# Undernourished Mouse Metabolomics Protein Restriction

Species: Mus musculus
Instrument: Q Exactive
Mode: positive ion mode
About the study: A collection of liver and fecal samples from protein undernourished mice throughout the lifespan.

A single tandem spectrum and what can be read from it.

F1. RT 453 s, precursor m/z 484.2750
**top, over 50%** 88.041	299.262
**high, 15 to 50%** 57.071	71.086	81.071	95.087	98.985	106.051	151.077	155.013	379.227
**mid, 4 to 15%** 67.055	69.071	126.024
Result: Likely formula C25H41NO6S ([M+H]+, ion C25H42NO6S+). This scan alone may not settle the call. Confidence 0.76.
Ranked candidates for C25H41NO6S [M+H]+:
0.14 Cc1c(O)cc2c(c1C)OC(C)(CCCC(C)CCCC(C)C(=O)NCCS(=O)(=O)O)CC2 (in silico)
0.86 other
